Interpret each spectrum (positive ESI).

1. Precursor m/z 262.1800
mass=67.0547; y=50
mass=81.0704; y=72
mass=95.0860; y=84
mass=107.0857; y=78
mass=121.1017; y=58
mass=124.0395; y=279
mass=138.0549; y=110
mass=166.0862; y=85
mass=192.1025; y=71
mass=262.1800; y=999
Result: Likely formula C16H23NO2 ([M+H]+, ion C16H24NO2+). (p = 0.85). It comes off at 7.1 min.
Peak formulas, by exact mass: m/z 67.0547 C5H7+ loss of C11H17NO2 | m/z 81.0704 C6H9+ loss of C10H15NO2 | m/z 95.0860 C7H11+ loss of C9H13NO2 | m/z 107.0857 C8H11+ loss of C8H13NO2 | m/z 124.0395 C6H6NO2+ loss of C10H18 | m/z 138.0549 C7H8NO2+ loss of C9H16 | m/z 166.0862 C9H12NO2+ loss of C7H12 | m/z 192.1025 C11H14NO2+ loss of C5H10 | m/z 262.1800 C16H24NO2+ precursor
Ranked candidates for C16H23NO2 [M+H]+: 7% deoxy-PF1140, CC1CC(C)C2c3c(ccnc3O)OC(C)C2(C)C1 | 6% C=CC1(C)CC(C)CC(C)C1c1c(O)cc[nH]c1=O | 3% CCC1CC(CC)C2C3CC(c4c(O)[nH]c(O)c43)C12 | 84% not listed

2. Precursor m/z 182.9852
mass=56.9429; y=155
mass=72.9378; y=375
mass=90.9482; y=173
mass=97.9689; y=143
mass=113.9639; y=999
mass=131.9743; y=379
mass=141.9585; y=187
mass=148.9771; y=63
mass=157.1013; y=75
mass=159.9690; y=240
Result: Likely inorganic or metal-containing ion. (p = 0.80). It comes off at 6.9 min.

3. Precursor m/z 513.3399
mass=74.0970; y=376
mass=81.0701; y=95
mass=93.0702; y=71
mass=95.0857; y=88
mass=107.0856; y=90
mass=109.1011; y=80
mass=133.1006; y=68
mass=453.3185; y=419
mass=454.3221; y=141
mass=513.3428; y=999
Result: Precursor loses C2H4O2 to 453.3185. By mass alone: 109.1011 C8H13+, 107.0856 C8H11+, 95.0857 C7H11+, 93.0702 C7H9+, 81.0701 C6H9+. Formula: undetermined. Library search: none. It comes off at 6.9 min.

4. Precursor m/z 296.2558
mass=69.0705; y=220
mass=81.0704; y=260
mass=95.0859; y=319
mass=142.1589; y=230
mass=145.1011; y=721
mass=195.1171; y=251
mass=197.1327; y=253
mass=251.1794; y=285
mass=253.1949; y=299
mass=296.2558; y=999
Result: The ion is C16H35NNaO2+. Another ion of the same compound would help confirm this. It comes off at 6.8 min.

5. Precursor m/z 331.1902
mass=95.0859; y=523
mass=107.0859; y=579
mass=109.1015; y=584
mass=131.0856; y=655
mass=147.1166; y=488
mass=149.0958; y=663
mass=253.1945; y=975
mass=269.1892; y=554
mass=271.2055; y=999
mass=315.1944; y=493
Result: By mass alone: 149.0958 C10H13O+, 131.0856 C10H11+, 109.1015 C8H13+, 107.0859 C8H11+, 95.0859 C7H11+. Formula: undetermined. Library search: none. It comes off at 7.0 min.

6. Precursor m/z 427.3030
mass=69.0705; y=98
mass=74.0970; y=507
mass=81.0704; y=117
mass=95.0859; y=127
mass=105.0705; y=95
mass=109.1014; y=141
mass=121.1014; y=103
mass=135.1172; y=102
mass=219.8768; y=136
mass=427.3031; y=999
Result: By mass alone: 109.1014 C8H13+, 95.0859 C7H11+, 81.0704 C6H9+. Formula: undetermined. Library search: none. It comes off at 7.0 min.

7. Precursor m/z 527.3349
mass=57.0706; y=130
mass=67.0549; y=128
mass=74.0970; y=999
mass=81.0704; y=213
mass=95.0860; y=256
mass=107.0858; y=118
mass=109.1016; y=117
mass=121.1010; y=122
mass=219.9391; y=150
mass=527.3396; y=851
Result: By mass alone: 109.1016 C8H13+, 107.0858 C8H11+, 95.0860 C7H11+, 81.0704 C6H9+, 74.0970 C4H12N+. Formula: undetermined. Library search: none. It comes off at 7.1 min.

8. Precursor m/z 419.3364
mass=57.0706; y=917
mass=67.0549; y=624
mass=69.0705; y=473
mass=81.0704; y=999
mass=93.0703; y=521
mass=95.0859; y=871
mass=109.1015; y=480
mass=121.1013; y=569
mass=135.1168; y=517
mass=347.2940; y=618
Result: Likely formula C23H46O6 ([M+H]+, ion C23H47O6+). (p = 0.77). It comes off at 7.1 min.
Peak formulas, by exact mass: m/z 57.0706 C4H9+ | m/z 67.0549 C5H7+ | m/z 69.0705 C5H9+ | m/z 81.0704 C6H9+ | m/z 93.0703 C7H9+ | m/z 95.0859 C7H11+ | m/z 109.1015 C8H13+ | m/z 347.2940 C23H39O2+ loss of H8O4
Ranked candidates for C23H46O6 [M+H]+: 14% 9,10,12,13-tetrahydroxytricosanoic acid, CCCCCCCCCCC(O)C(O)CC(O)C(O)CCCCCCCC(=O)O | 3% CCCCCCCCCC(O)C(O)CCC(O)C(O)CCCCCCCC(=O)O (in silico) | 83% not listed

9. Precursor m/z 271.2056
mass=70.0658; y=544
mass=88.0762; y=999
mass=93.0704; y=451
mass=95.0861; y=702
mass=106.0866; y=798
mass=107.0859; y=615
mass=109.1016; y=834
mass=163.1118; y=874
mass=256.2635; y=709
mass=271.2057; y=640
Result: By mass alone: 163.1118 C11H15O+, 109.1016 C8H13+, 107.0859 C8H11+, 95.0861 C7H11+, 93.0704 C7H9+. Formula: undetermined. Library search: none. It comes off at 7.0 min.

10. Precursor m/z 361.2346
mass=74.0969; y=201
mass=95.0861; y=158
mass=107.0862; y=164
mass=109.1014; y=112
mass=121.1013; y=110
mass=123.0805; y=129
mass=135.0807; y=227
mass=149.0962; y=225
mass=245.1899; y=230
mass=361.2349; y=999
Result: Likely formula C20H34O4 ([M+Na]+, ion C20H34NaO4+). This scan alone may not settle the call. (p = 0.87). It comes off at 6.9 min.
Peak formulas, by exact mass: m/z 95.0861 C7H11+ | m/z 107.0862 C8H11+ | m/z 109.1014 C8H13+ | m/z 123.0805 C8H11O+ | m/z 135.0807 C9H11O+ | m/z 149.0962 C10H13O+ | m/z 245.1899 C17H25O+ loss of C3H9NaO3 | m/z 361.2349 C20H34NaO4+ precursor

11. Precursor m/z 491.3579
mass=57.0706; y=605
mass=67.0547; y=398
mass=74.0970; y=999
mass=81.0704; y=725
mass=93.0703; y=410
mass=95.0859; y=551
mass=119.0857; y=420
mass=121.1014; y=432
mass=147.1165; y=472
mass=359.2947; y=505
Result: By mass alone: 119.0857 C9H11+, 95.0859 C7H11+, 93.0703 C7H9+, 81.0704 C6H9+, 74.0970 C4H12N+, 67.0547 C5H7+. Formula: undetermined. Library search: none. It comes off at 6.9 min.

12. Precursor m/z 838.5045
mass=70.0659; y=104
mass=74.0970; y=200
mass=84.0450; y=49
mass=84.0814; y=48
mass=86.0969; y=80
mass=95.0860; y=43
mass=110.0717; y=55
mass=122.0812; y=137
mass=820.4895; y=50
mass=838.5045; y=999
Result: By mass alone: 122.0812 C4H12NO3+, 110.0717 C5H8N3+, 95.0860 C7H11+, 86.0969 C5H12N+, 74.0970 C4H12N+. Often a marker: 110.0717 (histidine immonium), 86.0969 (leucine or isoleucine immonium); isomers are possible. Formula: undetermined. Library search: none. It comes off at 7.1 min.

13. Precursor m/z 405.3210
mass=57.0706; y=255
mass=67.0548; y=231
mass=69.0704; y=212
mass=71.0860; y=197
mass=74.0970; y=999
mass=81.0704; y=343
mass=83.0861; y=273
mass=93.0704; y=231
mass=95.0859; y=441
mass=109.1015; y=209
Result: By mass alone: 109.1015 C8H13+, 95.0859 C7H11+, 93.0704 C7H9+, 83.0861 C6H11+, 81.0704 C6H9+, 71.0860 C5H11+, 69.0704 C5H9+, 67.0548 C5H7+. Formula: undetermined. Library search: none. It comes off at 7.0 min.

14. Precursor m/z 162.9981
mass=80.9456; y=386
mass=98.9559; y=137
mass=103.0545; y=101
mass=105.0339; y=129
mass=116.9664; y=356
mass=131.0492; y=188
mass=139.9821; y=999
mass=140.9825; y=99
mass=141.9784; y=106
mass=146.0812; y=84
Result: Likely inorganic or metal-containing ion. This scan alone may not settle the call. (p = 0.78). It comes off at 7.0 min.

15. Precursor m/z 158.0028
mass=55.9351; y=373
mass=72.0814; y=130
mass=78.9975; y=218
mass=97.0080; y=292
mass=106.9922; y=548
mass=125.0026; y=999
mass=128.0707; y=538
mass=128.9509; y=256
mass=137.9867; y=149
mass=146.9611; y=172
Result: Formula: undetermined. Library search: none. It comes off at 6.9 min.

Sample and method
Source given for the study: environmental samples
Mass spectrometer: Q Exactive HF
Study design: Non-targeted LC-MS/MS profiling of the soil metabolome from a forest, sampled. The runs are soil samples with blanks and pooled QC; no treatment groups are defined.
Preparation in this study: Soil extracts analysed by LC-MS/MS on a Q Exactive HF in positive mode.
Sample: method: positive mode LC-MS/MS, Q Exactive HF; setting: forest; material: forest soil
Study: Tuebingen Forest Soil Meta-Metabolome
